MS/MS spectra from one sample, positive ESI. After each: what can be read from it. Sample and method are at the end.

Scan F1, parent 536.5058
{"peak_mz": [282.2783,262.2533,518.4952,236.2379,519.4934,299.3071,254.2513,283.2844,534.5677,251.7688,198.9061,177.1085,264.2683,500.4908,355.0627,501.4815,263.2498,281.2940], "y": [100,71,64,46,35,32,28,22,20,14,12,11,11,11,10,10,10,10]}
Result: Mass differences fit H2O to 518.4952. Likely formula C34H65NO3 ([M+H]+, ion C34H66NO3+). Likely class: Sphingolipids. Elutes at 9.4 min.

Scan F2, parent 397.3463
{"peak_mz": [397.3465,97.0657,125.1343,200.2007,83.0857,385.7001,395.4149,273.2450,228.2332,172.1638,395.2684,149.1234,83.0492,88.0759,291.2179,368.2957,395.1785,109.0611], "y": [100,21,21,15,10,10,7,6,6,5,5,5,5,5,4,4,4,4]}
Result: Best ion formula, uncertain: C28H45O+. Elutes at 9.4 min.

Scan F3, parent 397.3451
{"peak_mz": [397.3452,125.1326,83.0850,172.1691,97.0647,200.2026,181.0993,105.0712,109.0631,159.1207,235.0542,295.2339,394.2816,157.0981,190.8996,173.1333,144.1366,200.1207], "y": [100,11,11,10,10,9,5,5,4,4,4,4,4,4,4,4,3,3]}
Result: Best ion formula, uncertain: C28H45O+. This scan alone may not settle the call. Elutes at 9.4 min.

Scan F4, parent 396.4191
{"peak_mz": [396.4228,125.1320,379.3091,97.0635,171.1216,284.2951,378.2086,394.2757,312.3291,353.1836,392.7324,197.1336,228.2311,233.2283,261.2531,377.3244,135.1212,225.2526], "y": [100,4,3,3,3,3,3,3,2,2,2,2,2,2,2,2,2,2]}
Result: Best ion formula, uncertain: C26H54NO+. Elutes at 9.4 min.

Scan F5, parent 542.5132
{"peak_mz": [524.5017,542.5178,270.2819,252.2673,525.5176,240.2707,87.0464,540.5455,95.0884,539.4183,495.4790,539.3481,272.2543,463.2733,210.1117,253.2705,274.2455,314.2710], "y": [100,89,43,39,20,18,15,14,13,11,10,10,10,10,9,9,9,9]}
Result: Mass differences fit H2O to 524.5017. Likely the lipid Cer 33:0;O3 (C33H67NO4, [M+H]+). Elutes at 9.4 min.

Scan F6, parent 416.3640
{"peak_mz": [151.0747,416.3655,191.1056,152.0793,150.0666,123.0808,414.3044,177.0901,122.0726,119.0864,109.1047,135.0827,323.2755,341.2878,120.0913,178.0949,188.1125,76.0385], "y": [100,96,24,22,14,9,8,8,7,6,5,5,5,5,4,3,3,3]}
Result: By mass alone: 119.0864 C9H11+. Formula candidates: C26H46N3O+ (54% of fragment height). Elutes at 9.4 min.

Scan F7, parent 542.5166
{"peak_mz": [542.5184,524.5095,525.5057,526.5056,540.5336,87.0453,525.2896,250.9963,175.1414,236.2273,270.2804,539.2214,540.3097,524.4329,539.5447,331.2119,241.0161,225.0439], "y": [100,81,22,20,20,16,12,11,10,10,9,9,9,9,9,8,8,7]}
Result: Composition C33H68NO4+; not identified further. This scan alone may not settle the call. Elutes at 9.4 min.

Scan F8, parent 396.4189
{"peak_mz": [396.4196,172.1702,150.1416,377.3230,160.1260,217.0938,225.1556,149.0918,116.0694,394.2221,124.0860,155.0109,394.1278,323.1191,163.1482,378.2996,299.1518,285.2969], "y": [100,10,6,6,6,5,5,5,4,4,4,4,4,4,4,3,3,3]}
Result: Best ion formula, uncertain: C26H54NO+. Elutes at 9.4 min.

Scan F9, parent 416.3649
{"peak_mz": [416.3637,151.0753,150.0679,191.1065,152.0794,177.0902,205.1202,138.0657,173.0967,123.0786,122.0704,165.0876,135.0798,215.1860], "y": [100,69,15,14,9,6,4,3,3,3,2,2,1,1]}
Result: Formula candidates: C24H51NO2P+ (54% of fragment height). Elutes at 9.4 min.

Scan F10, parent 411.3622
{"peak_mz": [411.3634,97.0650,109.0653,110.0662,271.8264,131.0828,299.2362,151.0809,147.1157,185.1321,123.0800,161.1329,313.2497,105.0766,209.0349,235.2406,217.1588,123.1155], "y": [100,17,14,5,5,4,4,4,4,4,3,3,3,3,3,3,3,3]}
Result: Best ion formula, uncertain: C29H47O+. Likely class: Steroids and steroid derivatives. Elutes at 9.4 min.
Possible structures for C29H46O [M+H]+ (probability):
0.05 Stigmasta-4,22-dien-3-one, CCC(C=CC(C)C1CCC2C3CCC4=CC(=O)CCC4(C)C3CCC12C)C(C)C
0.03 CCC(=CCC(C)C)C(C)C1CCC2C3CCC4=CC(=O)CCC4(C)C3CCC12C
0.03 C=C(CCC(C)C1CCC2C3CCC4=CC(=O)CCC4(C)C3CCC12C)C(C)(C)C
0.89 other

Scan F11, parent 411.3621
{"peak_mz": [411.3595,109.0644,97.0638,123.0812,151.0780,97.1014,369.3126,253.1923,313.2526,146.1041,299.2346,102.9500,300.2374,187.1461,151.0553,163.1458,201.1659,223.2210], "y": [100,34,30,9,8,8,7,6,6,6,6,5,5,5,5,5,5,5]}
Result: Best ion formula, uncertain: C29H47O+. Elutes at 9.4 min.

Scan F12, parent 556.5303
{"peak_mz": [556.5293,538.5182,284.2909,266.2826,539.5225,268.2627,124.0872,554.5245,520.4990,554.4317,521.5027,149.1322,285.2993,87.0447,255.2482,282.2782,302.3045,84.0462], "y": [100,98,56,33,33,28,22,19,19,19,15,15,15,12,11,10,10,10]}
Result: Mass differences fit H2O to 538.5182. Likely formula C34H69NO4 ([M+H]+, ion C34H70NO4+). Likely class: Sphingolipids. Elutes at 9.4 min.

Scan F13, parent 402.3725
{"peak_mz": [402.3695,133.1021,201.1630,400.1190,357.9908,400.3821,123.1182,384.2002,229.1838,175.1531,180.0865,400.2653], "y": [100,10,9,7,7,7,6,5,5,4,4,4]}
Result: Best ion formula, uncertain: C27H48NO+. This scan alone may not settle the call. Elutes at 9.5 min.

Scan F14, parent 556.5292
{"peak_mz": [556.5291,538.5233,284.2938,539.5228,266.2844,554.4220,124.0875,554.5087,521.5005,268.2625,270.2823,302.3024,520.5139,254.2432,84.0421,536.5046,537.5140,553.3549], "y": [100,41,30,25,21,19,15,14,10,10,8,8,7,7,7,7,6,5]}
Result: Tentatively the lipid Cer 34:0;O3 (C34H69NO4, [M+H]+). Elutes at 9.5 min.

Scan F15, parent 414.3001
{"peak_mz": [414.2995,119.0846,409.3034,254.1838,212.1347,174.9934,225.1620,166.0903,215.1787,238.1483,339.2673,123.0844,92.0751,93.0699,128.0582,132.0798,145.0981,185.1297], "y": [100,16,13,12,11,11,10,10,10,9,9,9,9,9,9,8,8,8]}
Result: Mass differences fit C2H5NO2 to 339.2673. Best ion formula, uncertain: C26H40NO3+. Elutes at 9.5 min.

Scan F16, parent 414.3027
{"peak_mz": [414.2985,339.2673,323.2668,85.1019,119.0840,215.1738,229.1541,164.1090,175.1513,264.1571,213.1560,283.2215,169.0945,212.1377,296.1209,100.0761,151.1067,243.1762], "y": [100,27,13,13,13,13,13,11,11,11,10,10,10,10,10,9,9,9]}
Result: Best ion formula, uncertain: C26H40NO3+. This scan alone may not settle the call. Elutes at 9.5 min.

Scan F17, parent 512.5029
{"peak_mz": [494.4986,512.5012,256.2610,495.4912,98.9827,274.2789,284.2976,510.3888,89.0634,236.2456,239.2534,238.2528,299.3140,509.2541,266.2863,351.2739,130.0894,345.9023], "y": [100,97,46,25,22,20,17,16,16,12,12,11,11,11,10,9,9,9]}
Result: Likely formula C32H65NO3 ([M+H]+, ion C32H66NO3+). Elutes at 9.5 min.

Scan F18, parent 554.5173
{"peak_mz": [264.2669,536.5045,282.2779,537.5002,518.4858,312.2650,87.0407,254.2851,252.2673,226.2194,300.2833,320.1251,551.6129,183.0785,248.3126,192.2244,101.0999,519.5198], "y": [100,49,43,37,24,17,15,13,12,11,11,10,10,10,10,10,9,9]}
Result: Mass differences fit H2O to 536.5045. Tentatively the lipid Cer 34:1;O3 (C34H67NO4, [M+H]+). Elutes at 9.5 min.

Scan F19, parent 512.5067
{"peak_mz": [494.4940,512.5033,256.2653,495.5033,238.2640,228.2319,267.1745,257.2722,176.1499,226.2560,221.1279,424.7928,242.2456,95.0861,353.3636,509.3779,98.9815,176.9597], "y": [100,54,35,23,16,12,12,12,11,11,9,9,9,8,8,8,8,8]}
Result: Mass differences fit H2O to 494.4940. Tentatively the lipid Cer 32:0;O2 (C32H65NO3, [M+H]+). This scan alone may not settle the call. Elutes at 9.5 min.

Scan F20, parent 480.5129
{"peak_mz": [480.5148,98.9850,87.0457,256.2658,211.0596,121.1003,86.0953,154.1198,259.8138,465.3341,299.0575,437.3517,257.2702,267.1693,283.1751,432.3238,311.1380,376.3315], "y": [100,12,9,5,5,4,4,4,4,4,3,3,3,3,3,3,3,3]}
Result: Best ion formula, uncertain: C32H66NO+. This scan alone may not settle the call. Elutes at 9.5 min.

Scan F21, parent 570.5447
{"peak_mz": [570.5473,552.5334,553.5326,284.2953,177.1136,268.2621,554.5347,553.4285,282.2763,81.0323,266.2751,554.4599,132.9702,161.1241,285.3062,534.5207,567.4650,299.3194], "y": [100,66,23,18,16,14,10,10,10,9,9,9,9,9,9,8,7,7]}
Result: Mass differences fit H2O to 552.5334. Likely formula C35H71NO4 ([M+H]+, ion C35H72NO4+). Elutes at 9.6 min.

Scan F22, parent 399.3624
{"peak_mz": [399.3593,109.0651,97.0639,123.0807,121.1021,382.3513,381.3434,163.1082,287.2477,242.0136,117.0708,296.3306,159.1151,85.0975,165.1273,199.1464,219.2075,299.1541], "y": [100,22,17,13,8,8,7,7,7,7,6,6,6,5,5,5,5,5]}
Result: Likely formula C28H46O ([M+H]+, ion C28H47O+). Elutes at 9.6 min.

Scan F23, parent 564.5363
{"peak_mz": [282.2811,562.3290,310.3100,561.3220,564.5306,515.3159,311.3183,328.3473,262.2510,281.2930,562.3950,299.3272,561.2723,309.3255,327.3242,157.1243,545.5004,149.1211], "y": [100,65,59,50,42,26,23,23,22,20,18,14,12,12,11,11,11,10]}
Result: Best ion formula, uncertain: C36H70NO3+. Elutes at 9.6 min.

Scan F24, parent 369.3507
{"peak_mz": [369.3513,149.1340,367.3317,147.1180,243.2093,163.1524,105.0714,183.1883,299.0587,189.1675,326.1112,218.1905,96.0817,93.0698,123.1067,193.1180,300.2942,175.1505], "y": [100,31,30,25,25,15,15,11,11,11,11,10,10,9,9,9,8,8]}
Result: Composition C27H45+; not identified further. This scan alone may not settle the call. Elutes at 9.6 min.

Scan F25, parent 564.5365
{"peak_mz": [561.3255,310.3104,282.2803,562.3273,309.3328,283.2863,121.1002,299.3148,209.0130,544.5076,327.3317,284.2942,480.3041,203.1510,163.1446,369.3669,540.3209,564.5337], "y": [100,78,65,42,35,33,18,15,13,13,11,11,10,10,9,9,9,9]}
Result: Best ion formula, uncertain: C36H70NO3+. Elutes at 9.6 min.

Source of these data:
Source: Homo sapiens
Mass spectrometer: maXis
Study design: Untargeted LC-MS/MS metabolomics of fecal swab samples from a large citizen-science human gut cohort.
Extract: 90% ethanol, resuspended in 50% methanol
Clinical group: healthy
Material: feces
Project: AmericanGut3K dataset
MassIVE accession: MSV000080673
